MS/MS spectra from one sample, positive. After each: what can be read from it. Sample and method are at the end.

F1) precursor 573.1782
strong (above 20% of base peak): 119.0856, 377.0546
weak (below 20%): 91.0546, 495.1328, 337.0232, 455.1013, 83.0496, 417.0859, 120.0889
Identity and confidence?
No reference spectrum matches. No confident formula. Small ions: 119.0856 C9H11+, 91.0546 C7H7+, 83.0496 C5H7O+. Commonly read as 91.0546 (benzyl or tropylium), though other structures fit. tR 1475 s.

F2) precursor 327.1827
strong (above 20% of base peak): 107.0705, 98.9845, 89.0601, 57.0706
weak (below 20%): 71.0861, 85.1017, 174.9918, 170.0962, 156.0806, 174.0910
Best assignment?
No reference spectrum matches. No confident formula. Small ions: 170.0962 C12H12N+, 156.0806 C11H10N+, 107.0705 C4H11O3+, 89.0601 C4H9O2+, 85.1017 C6H13+, 71.0861 C5H11+, 57.0706 C4H9+. Commonly read as 89.0601 (polyethylene glycol unit), though other structures fit. tR 1503 s.

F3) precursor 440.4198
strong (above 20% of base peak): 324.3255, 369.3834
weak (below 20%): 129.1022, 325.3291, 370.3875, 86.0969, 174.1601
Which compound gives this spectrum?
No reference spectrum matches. Tentative formulas, best first: C26H54N3O2+ 0.77. If right, neutral C26H53N3O2, [M+H]+. If C26H54N3O2+: assigned ions: 369.3834 C23H49N2O+, 324.3255 C21H42NO+, 129.1022 C6H13N2O+. tR 1503 s.

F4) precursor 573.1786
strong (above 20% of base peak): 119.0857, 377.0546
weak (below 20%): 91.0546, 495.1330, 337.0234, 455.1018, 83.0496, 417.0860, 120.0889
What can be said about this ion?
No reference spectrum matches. No confident formula. Small ions: 119.0857 C9H11+, 91.0546 C7H7+. Commonly read as 91.0546 (benzyl or tropylium), though other structures fit. tR 1510 s.

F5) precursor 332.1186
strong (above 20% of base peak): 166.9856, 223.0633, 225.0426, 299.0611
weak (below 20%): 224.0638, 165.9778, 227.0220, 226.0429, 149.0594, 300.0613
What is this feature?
Reads as siloxane background ion. Estimated probability 0.95. tR 1541 s.

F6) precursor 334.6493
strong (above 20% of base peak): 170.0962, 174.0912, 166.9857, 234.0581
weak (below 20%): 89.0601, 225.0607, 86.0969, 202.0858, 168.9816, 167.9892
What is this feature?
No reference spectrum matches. No confident formula. Small ions: 89.0601 C4H9O2+, 86.0969 C5H12N+. Commonly read as 89.0601 (polyethylene glycol unit), though other structures fit. tR 1548 s.

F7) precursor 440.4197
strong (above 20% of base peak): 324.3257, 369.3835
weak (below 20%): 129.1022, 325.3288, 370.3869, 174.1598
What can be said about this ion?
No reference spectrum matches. Tentative formulas, best first: C26H54N3O2+ 0.80. If right, neutral C26H53N3O2, [M+H]+. If C26H54N3O2+: fragments: 369.3835 C23H49N2O+, 324.3257 C21H42NO+, 129.1022 C6H13N2O+. tR 1549 s.

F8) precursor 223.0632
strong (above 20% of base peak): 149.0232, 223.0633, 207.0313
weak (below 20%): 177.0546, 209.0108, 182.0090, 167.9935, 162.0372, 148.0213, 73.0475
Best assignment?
Reads as siloxane background ion. This scan alone may not settle the call. Estimated probability 0.93. tR 1556 s.

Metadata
Source given for the study: environmental samples
Run details: method: carboxylic derivatization
Project: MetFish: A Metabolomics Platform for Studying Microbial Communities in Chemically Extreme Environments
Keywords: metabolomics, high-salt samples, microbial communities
